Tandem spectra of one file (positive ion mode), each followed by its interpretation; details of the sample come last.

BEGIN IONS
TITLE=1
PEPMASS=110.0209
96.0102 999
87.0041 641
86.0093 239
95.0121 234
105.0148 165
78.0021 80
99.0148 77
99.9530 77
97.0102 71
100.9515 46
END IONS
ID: Reads as magnesium adduct ion (MgC2H4N3O+). A better scan would help confirm this. Confidence 0.90. RT = 11.2 min

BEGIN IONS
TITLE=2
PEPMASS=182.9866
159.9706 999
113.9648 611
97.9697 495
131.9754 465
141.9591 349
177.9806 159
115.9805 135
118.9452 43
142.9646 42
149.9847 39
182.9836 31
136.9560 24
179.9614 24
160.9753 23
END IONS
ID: Reads as inorganic or metal-containing ion. Confidence 0.80. RT = 10.9 min

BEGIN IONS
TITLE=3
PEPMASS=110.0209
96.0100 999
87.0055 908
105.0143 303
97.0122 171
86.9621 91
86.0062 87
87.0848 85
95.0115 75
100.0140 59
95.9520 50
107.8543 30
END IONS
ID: Reads as magnesium adduct ion (MgC2H4N3O+). A better scan would help confirm this. Confidence 0.90. RT = 11.2 min

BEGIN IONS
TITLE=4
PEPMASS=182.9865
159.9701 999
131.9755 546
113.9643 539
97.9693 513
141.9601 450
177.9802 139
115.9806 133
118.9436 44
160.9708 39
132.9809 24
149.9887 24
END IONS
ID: Reads as inorganic or metal-containing ion. Confidence 0.80. RT = 10.9 min

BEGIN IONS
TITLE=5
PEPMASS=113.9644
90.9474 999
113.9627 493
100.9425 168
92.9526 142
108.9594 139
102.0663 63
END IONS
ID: Reads as iron adduct ion (FeC2H4NO+). Confidence 0.96. RT = 11.3 min

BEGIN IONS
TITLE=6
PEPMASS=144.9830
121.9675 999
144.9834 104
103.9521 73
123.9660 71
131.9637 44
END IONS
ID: Ion formula probably C5H2N2NaS+. A better scan would help confirm this. Much of the strong signal is not assigned to this ion. RT = 11.7 min

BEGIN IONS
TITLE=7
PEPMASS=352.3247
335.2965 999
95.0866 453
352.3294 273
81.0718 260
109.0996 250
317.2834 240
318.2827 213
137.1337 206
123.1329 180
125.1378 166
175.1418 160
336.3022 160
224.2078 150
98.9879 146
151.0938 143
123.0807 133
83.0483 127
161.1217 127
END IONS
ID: Mass differences fit NH3 to 335.2965. Low-mass fragments fit 123.0807 C8H11O+. RT = 11.9 min

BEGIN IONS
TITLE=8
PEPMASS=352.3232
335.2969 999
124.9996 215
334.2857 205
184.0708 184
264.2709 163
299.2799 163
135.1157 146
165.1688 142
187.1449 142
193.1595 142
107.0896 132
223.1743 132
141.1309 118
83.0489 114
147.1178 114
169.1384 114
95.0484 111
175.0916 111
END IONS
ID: Ion formula probably C22H42NO2+. A better scan would help confirm this. RT = 11.9 min

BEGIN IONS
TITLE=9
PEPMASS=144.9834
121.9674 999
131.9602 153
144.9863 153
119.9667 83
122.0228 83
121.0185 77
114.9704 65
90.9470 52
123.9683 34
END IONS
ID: Reads as inorganic or metal-containing ion. Confidence 0.80. RT = 11.2 min

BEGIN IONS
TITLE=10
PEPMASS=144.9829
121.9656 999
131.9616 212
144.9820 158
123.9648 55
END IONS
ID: Ion formula probably C5H2N2NaS+. A better scan would help confirm this. Much of the strong signal is not assigned to this ion. RT = 11.9 min

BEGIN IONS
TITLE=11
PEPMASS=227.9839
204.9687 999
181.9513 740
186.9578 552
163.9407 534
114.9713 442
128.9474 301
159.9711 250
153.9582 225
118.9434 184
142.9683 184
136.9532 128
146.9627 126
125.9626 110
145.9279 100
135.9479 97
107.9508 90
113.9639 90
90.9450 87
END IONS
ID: Reads as inorganic or metal-containing ion. Confidence 0.80. RT = 10.9 min

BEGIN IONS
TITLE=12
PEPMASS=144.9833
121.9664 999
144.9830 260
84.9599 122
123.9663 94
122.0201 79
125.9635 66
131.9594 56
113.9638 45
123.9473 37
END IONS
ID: Ion formula probably C5H2N2NaS+. A better scan would help confirm this. Much of the strong signal is not assigned to this ion. RT = 11.3 min

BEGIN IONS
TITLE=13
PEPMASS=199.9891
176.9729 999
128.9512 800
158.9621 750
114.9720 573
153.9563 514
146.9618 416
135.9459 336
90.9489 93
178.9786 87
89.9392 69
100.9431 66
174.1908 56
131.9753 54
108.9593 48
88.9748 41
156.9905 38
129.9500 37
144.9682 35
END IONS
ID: Reads as inorganic or metal-containing ion. Confidence 0.80. RT = 10.9 min

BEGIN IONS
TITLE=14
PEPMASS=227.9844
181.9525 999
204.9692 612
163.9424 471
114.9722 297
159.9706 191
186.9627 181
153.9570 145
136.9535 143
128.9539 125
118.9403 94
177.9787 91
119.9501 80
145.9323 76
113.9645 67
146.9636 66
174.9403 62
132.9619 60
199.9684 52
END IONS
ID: Reads as inorganic or metal-containing ion. Confidence 0.80. RT = 10.9 min

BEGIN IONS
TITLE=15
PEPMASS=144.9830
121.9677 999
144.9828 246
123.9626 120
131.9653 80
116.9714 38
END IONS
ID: Ion formula probably C5H2N2NaS+. A better scan would help confirm this. Much of the strong signal is not assigned to this ion. RT = 11.5 min

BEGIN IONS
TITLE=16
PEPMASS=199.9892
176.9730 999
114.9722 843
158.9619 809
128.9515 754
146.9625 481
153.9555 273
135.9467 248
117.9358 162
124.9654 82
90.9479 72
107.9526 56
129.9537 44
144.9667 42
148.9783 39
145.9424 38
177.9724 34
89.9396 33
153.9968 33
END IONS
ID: Reads as inorganic or metal-containing ion. Confidence 0.80. RT = 10.9 min

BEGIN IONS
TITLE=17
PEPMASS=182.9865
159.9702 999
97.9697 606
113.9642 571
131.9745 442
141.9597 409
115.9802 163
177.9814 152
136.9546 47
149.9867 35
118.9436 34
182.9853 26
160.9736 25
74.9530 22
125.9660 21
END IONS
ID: Reads as inorganic or metal-containing ion. Confidence 0.80. RT = 10.9 min

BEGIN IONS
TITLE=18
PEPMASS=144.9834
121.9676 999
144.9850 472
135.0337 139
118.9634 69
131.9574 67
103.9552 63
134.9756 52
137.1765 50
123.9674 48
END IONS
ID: Ion formula probably C5H2N2NaS+. A better scan would help confirm this. Much of the strong signal is not assigned to this ion. RT = 11.2 min

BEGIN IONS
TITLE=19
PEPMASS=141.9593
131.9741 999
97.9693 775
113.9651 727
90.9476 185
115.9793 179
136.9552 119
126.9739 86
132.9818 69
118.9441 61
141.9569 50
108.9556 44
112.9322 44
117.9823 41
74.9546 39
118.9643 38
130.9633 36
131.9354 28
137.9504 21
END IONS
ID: Reads as inorganic or metal-containing ion. Confidence 0.80. RT = 11.0 min

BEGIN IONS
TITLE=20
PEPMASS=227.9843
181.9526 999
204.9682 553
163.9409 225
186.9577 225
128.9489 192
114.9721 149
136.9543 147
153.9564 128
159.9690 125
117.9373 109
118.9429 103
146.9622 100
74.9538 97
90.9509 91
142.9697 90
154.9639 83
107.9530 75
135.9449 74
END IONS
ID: Reads as inorganic or metal-containing ion. Confidence 0.80. RT = 10.9 min

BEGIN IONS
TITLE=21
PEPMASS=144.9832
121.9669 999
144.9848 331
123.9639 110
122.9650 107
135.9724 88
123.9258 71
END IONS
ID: Ion formula probably C5H2N2NaS+. A better scan would help confirm this. Much of the strong signal is not assigned to this ion. RT = 11.7 min

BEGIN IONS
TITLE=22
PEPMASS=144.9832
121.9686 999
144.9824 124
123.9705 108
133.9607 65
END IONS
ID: Ion formula probably C5H2N2NaS+. Much of the strong signal is not assigned to this ion. RT = 11.8 min

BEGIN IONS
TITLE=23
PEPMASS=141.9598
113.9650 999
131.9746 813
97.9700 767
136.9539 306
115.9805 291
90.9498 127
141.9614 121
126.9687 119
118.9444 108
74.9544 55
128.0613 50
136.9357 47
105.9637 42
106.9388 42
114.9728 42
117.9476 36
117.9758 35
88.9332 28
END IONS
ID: Reads as inorganic or metal-containing ion. Confidence 0.80. RT = 10.9 min

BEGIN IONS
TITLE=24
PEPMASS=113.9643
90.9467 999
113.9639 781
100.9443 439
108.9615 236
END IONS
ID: Reads as iron adduct ion (FeC2H4NO+). Confidence 0.96. RT = 11.4 min

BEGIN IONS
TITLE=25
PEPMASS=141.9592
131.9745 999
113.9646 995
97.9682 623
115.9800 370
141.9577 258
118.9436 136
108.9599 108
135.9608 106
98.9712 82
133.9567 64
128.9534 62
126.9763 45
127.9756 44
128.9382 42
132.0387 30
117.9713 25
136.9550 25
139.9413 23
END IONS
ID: Reads as inorganic or metal-containing ion. Confidence 0.80. RT = 11.0 min

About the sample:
Species: Homo sapiens
MS platform: maXis
Preparation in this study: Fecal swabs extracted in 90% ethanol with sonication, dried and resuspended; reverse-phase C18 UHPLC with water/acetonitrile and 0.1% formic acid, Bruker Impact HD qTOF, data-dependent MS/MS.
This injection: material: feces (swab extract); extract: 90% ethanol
Data set: AMG 500 09202016
Tags: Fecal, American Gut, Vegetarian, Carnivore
